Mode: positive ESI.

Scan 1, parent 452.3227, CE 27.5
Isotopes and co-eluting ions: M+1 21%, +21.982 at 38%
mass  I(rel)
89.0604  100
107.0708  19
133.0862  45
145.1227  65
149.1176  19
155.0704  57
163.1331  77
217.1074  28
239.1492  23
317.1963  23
Likely Bis[2-(2-butoxyethoxy)ethyl] hexandioate, CCCCOCCOCCOC(=O)CCCCC(=O)OCCOCCOCCCC (C22H42O8, [M+NH4]+). RT 1434 s.
Chance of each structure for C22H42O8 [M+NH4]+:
- Bis[2-(2-butoxyethoxy)ethyl] hexandioate, CCCCOCCOCCOC(=O)CCCCC(=O)OCCOCCOCCCC (72%)
- other (28%)
Peak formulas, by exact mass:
- 239.1492 C10H23O6+
- 217.1074 C10H17O5+
- 163.1331 C8H19O3+
- 155.0704 C8H11O3+
- 145.1227 C8H17O2+
- 133.0862 C6H13O3+
- 107.0708 C4H11O3+
- 89.0604 C4H9O2+

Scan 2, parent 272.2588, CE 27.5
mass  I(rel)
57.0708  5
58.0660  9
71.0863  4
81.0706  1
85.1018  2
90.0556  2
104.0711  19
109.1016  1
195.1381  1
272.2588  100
Tentatively 2-(Dodecyldimethylammonio)acetate, CCCCCCCCCCCC[N+](C)(C)CC(=O)[O-] or a related isomer (C16H33NO2, [M+H]+). Class: Carboxylic acids and derivatives. RT 1436 s.
Chance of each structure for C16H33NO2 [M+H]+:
- 2-(Dodecyldimethylammonio)acetate, CCCCCCCCCCCC[N+](C)(C)CC(=O)[O-] (68%)
- other (32%)
Peak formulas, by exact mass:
- 272.2588 C16H34NO2+ (precursor)
- 109.1016 C8H13+
- 104.0711 C4H10NO2+
- 90.0556 C3H8NO2+
- 85.1018 C6H13+
- 81.0706 C6H9+
- 71.0863 C5H11+
- 58.0660 C3H8N+
- 57.0708 C4H9+

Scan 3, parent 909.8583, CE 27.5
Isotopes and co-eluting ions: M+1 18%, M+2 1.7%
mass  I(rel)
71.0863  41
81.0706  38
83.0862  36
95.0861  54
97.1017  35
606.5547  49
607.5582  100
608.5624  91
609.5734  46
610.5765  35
Tentative composition C56H113N2O6+. Another ion of the same compound would help confirm this. RT 1437 s.
Peak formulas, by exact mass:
- 608.5624 C38H74NO4+
- 97.1017 C7H13+
- 95.0861 C7H11+
- 83.0862 C6H11+
- 81.0706 C6H9+
- 71.0863 C5H11+

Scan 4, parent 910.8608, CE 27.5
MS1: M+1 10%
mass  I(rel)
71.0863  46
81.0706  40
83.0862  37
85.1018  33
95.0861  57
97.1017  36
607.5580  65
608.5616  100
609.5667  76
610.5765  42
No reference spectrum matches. No formula scored well. By mass alone: 97.1017 C7H13+, 95.0861 C7H11+, 85.1018 C6H13+, 83.0862 C6H11+, 81.0706 C6H9+, 71.0863 C5H11+. RT 1437 s.

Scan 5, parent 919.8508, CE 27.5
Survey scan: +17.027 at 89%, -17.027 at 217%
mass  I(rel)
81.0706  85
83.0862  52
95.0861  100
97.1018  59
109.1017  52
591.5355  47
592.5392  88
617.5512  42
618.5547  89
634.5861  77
Tentative composition C58H112NO6+. RT 1440 s.

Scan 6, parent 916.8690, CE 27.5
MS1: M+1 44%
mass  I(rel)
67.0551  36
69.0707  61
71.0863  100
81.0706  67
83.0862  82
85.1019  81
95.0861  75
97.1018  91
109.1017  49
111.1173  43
Tentative composition C59H114NO5+. RT 1440 s.
Peak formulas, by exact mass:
- 111.1173 C8H15+
- 109.1017 C8H13+
- 97.1018 C7H13+
- 95.0861 C7H11+
- 85.1019 C6H13+
- 83.0862 C6H11+
- 81.0706 C6H9+
- 71.0863 C5H11+
- 69.0707 C5H9+
- 67.0551 C5H7+

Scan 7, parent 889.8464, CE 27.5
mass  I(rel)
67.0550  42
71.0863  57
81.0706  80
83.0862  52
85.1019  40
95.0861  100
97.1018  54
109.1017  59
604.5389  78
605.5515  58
Tentative composition C57H110NO5+. RT 1441 s.

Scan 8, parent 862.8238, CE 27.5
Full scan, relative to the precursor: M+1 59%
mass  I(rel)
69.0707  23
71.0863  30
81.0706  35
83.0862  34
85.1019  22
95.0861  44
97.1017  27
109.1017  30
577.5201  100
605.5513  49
Tentative composition C55H108NO5+. RT 1442 s.
Peak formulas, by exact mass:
- 605.5513 C39H73O4+
- 577.5201 C37H69O4+
- 109.1017 C8H13+
- 97.1017 C7H13+
- 95.0861 C7H11+
- 85.1019 C6H13+
- 83.0862 C6H11+
- 81.0706 C6H9+
- 71.0863 C5H11+
- 69.0707 C5H9+

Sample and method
Sample origin: Homo sapiens
Instrument: Thermo Q Exactive Orbitrap
This injection: clinical group: healthy; material: adipose tissue; extract: hexane phase (neutral lipids); chromatography: Reversed phase; Thermo Accucore C18 (150 x 2.1mm,2.6um); extraction phase: HEX; sample source: Abdominal WAT
Dataset: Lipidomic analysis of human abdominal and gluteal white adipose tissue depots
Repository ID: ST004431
